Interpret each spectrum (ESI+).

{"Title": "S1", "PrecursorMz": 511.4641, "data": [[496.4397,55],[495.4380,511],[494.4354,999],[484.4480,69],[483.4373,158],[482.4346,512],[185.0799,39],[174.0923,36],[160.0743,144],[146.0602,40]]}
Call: Mass differences fit NH3 to 494.4354. Ranked ion formulas (unconfirmed): C34H59N2O+, score 0.75. Top candidate: [M+H]+ of C34H58N2O. If C34H59N2O+: fragment formulas: 494.4354 C34H56NO+, 484.4480 C33H58NO+, 482.4346 C33H56NO+, 160.0743 C10H10NO+, 146.0602 C9H8NO+. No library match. Eluted at 9.9 min.

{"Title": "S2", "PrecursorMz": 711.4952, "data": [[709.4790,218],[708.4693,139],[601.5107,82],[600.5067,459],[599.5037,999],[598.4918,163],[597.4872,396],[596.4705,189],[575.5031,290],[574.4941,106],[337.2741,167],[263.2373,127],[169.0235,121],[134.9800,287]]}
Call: Likely formula C40H71O8P ([M+H]+, ion C40H72O8P+). Likely class: Glycerophospholipids. Confidence 0.83. Eluted at 10.5 min.
Structure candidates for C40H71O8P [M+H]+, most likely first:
CCCCCC=CCC=CCCCCCCCC(=O)OCC(COP(=O)(O)OC)OC(=O)CCCCCCCC=CCC=CCCCCC 0.30
CCC=CCC=CCC=CCCCCCCCCCC(=O)OC(COC(=O)CCCCCCCC=CCCCCCC)COP(=O)(O)OC 0.08
other 0.62
Annotated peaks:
599.5037 C39H67O4+
597.4872 C39H65O4+
575.5031 C37H67O4+
574.4941 C37H66O4+•
337.2741 C21H37O3+
263.2373 C18H31O+

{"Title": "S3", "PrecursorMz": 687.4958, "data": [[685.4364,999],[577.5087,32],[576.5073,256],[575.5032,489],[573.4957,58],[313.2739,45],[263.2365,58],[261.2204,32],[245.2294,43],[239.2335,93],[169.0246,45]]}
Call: Best ion formula, uncertain: C38H72O8P+. Eluted at 11.7 min.

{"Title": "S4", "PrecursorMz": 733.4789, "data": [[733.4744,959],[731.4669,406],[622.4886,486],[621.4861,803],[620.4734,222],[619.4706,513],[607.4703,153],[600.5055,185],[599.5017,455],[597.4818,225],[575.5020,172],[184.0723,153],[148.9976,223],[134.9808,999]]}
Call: Likely formula C40H71O8P ([M+Na]+, ion C40H71NaO8P+). Confidence 0.77. Eluted at 10.1 min.
Structure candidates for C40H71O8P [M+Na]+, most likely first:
CCCCCC=CCC=CCCCCCCCC(=O)OCC(COP(=O)(O)OC)OC(=O)CCCCCCCC=CCC=CCCCCC 0.30
CCC=CCC=CCC=CCCCCCCCCCC(=O)OC(COC(=O)CCCCCCCC=CCCCCCC)COP(=O)(O)OC 0.20
CCC=CCC=CCC=CCC=CCCCCCCCCC(=O)OC(COC(=O)CCCCCCCCCCCCC)COP(=O)(O)OC 0.07
CCCCC=CCC=CCCCCCCCC(=O)OCC(COP(=O)(O)OC)OC(=O)CCCCCCCC=CCC=CCCCCCC 0.05
other 0.38
Annotated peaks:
733.4744 C40H71NaO8P+ (precursor)
184.0723 C9H12O4+•
148.9976 C2H7NaO4P+
134.9808 CH5NaO4P+

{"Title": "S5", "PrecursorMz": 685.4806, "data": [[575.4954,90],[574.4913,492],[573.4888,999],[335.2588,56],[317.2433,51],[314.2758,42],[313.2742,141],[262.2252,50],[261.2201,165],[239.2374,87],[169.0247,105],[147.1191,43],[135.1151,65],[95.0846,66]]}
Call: Likely CCC=CCC=CCC=CCCCCCCCC(=O)OC(COC(=O)CCCCCCCCCCCCCCC)COP(=O)(O)OC or a close isomer (C38H69O8P, [M+H]+). Confidence 0.89. Eluted at 8.8 min.
Structure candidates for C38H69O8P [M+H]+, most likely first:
CCC=CCC=CCC=CCCCCCCCC(=O)OC(COC(=O)CCCCCCCCCCCCCCC)COP(=O)(O)OC 0.25
CCC=CCC=CCC=CCCCCCCCC(=O)OCC(COP(=O)(O)OC)OC(=O)CCCCCCCCCCCCCCC (in silico) 0.03
other 0.72
Annotated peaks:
573.4888 C37H65O4+
335.2588 C21H35O3+
313.2742 C19H37O3+
261.2201 C18H29O+
239.2374 C16H31O+
169.0247 C4H10O5P+
135.1151 C10H15+
95.0846 C7H11+

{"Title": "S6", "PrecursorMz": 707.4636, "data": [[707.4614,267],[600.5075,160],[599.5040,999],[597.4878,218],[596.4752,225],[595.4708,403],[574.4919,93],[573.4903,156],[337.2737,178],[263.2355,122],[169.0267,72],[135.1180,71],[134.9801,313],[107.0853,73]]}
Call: Best ion formula, uncertain: C38H69NaO8P+. Another ion of the same compound would help confirm this. Eluted at 8.9 min.

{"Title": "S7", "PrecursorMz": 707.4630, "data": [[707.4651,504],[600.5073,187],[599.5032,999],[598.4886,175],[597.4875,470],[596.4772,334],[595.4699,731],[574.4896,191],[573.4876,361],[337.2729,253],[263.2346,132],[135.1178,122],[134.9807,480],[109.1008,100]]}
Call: Low-mass fragments fit 109.1008 C8H13+. No formula scored well. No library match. Eluted at 10.0 min.

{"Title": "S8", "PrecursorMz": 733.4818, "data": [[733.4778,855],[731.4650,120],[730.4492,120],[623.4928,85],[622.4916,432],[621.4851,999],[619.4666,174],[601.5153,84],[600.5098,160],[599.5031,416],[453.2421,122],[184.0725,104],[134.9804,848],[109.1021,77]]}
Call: Best ion formula, uncertain: C40H71NaO8P+. Eluted at 8.9 min.

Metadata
Source given for the study: food metagenome
Acquired on: maXis
Method: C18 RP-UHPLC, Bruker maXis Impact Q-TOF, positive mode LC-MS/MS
Material: food and beverage
Extract: ethanol
Data set: Global Foodomics dataset 3500
